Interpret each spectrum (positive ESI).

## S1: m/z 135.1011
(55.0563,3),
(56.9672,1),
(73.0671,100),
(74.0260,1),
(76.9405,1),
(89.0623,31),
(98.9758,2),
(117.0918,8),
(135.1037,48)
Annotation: Tentative composition C6H15O3+. The call may need more than this one scan. Much of the strong signal is not assigned to this ion. RT 9.6 min.

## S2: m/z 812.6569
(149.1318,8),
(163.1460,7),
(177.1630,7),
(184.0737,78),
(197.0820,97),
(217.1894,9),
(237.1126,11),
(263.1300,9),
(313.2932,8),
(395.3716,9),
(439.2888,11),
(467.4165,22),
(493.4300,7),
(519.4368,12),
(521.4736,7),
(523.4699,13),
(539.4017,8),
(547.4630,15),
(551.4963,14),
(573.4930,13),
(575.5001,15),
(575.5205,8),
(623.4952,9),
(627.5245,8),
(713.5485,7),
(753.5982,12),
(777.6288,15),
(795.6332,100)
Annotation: Losses from the precursor: NH3 to 795.6332. RT 9.6 min.

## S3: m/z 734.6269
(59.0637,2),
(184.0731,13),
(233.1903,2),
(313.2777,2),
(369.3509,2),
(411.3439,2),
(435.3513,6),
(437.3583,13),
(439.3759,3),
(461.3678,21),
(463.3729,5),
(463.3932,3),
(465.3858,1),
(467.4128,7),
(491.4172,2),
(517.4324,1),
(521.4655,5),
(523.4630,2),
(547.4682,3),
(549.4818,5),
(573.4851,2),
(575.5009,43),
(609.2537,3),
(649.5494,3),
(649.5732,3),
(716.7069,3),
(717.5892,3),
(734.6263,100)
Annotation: Tentative composition C45H84NO6+. RT 9.2 min.
Assigned peaks: 734.6263 C45H84NO6+ precursor | 575.5009 C37H67O4+ loss of C8H17NO2 | 573.4851 C37H65O4+ loss of C8H19NO2 | 467.4128 C29H55O4+ | 369.3509 C27H45+ | 233.1903 C16H25O+ | 184.0731 C9H12O4+•

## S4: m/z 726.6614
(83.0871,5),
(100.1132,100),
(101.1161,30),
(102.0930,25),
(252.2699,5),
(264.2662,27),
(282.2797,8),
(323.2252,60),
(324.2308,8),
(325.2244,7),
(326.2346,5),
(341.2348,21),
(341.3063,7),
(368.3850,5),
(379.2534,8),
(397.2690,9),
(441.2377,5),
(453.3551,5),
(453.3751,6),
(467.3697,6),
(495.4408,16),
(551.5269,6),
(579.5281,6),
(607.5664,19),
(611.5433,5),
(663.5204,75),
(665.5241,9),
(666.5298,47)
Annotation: Tentative composition C44H88NO6+. RT 8.9 min.

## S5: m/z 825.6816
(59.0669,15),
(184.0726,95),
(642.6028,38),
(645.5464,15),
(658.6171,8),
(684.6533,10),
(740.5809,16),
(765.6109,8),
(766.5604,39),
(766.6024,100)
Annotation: Tentative composition C48H94N2O6P+. RT 8.8 min.

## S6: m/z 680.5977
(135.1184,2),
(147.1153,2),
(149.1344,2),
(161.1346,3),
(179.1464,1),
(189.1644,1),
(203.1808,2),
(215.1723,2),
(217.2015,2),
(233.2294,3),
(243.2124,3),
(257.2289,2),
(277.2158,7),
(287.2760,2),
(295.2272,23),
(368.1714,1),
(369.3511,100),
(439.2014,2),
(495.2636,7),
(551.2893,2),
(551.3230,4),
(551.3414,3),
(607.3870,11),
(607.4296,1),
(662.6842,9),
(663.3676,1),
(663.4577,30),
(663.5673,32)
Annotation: Tentative composition C45H78NO3+. This ion alone may not settle the call. Confidence 0.76. RT 9.5 min.
Assigned peaks: 369.3511 C27H45+ | 295.2272 C18H31O3+ | 277.2158 C18H29O2+

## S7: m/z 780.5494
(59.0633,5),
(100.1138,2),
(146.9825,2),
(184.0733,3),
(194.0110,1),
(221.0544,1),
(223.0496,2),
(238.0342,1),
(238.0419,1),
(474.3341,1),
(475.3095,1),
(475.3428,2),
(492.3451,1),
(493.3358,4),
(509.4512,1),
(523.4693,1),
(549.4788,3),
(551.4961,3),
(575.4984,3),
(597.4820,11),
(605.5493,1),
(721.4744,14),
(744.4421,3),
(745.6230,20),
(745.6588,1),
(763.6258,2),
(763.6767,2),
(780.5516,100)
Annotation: Tentative composition C42H80NNaO8P+. The call may need more than this one scan. RT 9.5 min.

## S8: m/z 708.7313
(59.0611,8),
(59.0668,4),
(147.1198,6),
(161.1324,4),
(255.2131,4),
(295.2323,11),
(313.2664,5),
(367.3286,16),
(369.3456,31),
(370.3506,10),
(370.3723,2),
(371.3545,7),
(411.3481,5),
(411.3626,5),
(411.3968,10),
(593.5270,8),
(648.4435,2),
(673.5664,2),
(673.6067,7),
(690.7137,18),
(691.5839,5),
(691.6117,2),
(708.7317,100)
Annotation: Low-mass fragments fit 161.1324 C12H17+, 59.0611 C2H7N2+. RT 9.5 min.

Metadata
Source: Homo sapiens
Method: positive mode QTOF
Material: fasted plasma
Clinical group: bipolar disorder (type I)
Title: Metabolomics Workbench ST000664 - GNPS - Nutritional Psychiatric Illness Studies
